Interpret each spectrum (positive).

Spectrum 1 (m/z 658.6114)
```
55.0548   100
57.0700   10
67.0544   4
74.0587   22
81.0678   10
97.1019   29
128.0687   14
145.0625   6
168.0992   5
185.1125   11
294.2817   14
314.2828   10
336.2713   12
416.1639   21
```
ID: Fragments with one fitting formula: 97.1019 C7H13+, 57.0700 C4H9+, 55.0548 C4H7+. Retention 606 s.

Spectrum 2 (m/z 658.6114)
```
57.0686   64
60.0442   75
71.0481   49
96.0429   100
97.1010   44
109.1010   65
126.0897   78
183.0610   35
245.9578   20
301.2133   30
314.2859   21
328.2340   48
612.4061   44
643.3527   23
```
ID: Fragments with one fitting formula: 109.1010 C8H13+, 97.1010 C7H13+, 60.0442 C2H6NO+. Retention 602 s.

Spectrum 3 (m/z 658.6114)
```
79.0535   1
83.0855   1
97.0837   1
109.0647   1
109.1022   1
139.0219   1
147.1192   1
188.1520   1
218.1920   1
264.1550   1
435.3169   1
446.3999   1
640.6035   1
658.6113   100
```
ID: Ion formula C41H81NNaO3+; adduct and structure open. Another ion of the same compound would help confirm this. Retention 611 s.

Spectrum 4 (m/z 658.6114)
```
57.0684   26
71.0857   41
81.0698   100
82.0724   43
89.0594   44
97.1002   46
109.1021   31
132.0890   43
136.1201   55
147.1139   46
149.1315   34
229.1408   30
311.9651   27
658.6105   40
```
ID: Fragments with one fitting formula: 149.1315 C11H17+, 89.0594 C4H9O2+, 81.0698 C6H9+, 71.0857 C5H11+. Retention 601 s.

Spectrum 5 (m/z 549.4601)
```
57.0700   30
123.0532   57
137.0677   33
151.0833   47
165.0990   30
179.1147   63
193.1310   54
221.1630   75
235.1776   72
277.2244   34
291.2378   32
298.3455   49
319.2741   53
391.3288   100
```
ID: Fragments with one fitting formula: 57.0700 C4H9+. Retention 615 s.

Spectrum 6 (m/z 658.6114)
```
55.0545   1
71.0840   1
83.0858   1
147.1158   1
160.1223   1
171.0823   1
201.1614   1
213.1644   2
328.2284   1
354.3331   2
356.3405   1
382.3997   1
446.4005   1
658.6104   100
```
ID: Likely the lipid Cer 41:1;O2 (C41H81NO3, [M+Na]+). Another ion of the same compound would help confirm this. Confidence 0.90. Retention 610 s.

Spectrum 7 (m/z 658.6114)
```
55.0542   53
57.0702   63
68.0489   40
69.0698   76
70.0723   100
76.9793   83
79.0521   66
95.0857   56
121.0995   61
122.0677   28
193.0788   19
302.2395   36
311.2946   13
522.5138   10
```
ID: Ion formula C41H81NNaO3+; adduct and structure open. Another ion of the same compound would help confirm this. Confidence 0.96. Retention 609 s.

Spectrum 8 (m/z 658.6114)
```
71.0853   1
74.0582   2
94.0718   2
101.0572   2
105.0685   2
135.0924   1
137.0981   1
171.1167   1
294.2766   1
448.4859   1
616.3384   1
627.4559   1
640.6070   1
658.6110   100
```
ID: Ion formula C41H81NNaO3+; adduct and structure open. Another ion of the same compound would help confirm this. Retention 608 s.

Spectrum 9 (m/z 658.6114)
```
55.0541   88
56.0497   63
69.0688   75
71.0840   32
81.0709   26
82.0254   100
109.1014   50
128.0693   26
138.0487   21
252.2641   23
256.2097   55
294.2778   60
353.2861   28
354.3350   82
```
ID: Fragments with one fitting formula: 109.1014 C8H13+, 56.0497 C3H6N+, 55.0541 C4H7+. Retention 603 s.

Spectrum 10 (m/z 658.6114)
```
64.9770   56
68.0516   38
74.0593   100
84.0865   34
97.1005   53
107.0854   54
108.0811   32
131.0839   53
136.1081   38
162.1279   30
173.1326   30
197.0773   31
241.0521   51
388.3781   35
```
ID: Fragments with one fitting formula: 162.1279 C11H16N+, 108.0811 C7H10N+, 107.0854 C8H11+, 97.1005 C7H13+, 74.0593 C3H8NO+. Retention 600 s.

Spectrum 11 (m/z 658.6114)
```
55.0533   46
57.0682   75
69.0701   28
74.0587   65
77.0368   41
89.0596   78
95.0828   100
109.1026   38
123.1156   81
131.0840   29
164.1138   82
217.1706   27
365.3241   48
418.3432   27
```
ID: Likely the lipid Cer 41:1;O2 (C41H81NO3, [M+Na]+). Another ion of the same compound would help confirm this. Confidence 0.89. Retention 610 s.

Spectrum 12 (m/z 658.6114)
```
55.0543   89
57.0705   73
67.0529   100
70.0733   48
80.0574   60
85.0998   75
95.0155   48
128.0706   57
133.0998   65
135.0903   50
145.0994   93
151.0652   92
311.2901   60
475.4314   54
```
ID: Fragments with one fitting formula: 128.0706 C6H10NO2+, 57.0705 C4H9+, 55.0543 C4H7+. Retention 607 s.

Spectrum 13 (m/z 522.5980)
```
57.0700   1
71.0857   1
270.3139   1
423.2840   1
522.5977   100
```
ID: Fragments: 270.3139 C18H40N+, 71.0857 C5H11+, 57.0700 C4H9+. C36H76N+; most likely C36H75N as [M+H]+. No structure assigned. Confidence 0.78. Retention 614 s.
Ranked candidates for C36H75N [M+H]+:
- N,N-Didodecyl-1-dodecanamine, CCCCCCCCCCCCN(CCCCCCCCCCCC)CCCCCCCCCCCC 0.30
- N,N-di(nonyl)octadecan-1-amine, CCCCCCCCCCCCCCCCCCN(CCCCCCCCC)CCCCCCCCC 0.07
- something else 0.63

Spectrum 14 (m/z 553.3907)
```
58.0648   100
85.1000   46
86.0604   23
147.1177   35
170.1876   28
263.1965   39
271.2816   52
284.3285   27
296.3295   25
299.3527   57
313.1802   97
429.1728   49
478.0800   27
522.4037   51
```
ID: Best ion formula, uncertain: C30H58NaO5S+. A better scan would help confirm this. Some main peaks are unassigned, so the spectrum may be mixed. Retention 615 s.

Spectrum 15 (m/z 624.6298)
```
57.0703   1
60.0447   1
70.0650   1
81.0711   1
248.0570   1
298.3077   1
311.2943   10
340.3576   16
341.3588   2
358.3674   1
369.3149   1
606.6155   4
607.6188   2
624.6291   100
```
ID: Assigned ions: 340.3576 C22H46NO+, 311.2943 C20H39O2+. C40H82NO3+; most likely C40H81NO3 as [M+H]+. No structure assigned. Confidence 0.92. Retention 605 s.
Ranked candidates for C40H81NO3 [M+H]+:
- 2-[2-hydroxyethyl(octadecyl)amino]ethyl octadecanoate, CCCCCCCCCCCCCCCCCCN(CCO)CCOC(=O)CCCCCCCCCCCCCCCCC 0.30
- something else 0.70

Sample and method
Organism: Tunicata
Instrument: 6545 Q-TOF LC/MS
Preparation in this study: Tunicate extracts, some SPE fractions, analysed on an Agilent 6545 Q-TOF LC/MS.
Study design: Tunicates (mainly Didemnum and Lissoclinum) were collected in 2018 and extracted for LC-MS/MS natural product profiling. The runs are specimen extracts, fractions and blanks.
Material: tunicate
Method: Agilent 6545 Q-TOF LC/MS
Title: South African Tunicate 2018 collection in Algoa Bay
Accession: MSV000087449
